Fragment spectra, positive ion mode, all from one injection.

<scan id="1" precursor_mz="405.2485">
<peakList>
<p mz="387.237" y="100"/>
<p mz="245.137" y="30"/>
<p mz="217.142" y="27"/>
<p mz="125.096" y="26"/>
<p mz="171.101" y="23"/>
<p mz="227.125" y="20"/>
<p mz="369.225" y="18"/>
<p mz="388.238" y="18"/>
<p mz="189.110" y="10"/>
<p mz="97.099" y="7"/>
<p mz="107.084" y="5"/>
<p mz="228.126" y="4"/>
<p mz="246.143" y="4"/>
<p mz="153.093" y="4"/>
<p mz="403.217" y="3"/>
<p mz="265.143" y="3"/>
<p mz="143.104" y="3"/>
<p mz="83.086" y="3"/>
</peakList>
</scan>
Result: Ion formula probably C20H37O8+. It comes off at 241 s.
Annotated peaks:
  387.237 C20H35O7+
  369.225 C20H33O6+
  245.137 C12H21O5+
  217.142 C11H21O4+
  171.101 C9H15O3+
  125.096 C8H13O+

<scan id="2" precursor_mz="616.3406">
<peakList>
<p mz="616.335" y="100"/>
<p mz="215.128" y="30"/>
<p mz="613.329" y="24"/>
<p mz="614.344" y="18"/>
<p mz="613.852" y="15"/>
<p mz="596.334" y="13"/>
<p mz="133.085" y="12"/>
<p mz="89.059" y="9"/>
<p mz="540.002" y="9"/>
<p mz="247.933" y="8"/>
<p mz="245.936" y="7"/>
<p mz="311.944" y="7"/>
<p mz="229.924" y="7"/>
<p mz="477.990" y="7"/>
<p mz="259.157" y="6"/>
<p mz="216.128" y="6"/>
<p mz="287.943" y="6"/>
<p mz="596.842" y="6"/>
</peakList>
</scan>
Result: Losses from the precursor: HF to 596.334. Low-mass fragments fit 89.059 C4H9O2+. Often a marker: 89.059 (polyethylene glycol unit); isomers are possible. It comes off at 239 s.

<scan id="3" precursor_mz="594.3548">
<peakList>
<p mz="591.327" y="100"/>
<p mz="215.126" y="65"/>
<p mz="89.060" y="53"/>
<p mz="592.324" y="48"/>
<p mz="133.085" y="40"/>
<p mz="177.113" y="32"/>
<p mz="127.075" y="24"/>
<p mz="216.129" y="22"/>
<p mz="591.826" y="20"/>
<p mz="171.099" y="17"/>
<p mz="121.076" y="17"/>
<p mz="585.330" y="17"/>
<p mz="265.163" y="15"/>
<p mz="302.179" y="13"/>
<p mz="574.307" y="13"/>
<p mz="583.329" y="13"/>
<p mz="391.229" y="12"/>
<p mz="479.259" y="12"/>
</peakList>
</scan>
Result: Low-mass fragments fit 121.076 C7H9N2+, 89.060 C4H9O2+. Often a marker: 89.060 (polyethylene glycol unit); isomers are possible. It comes off at 240 s.
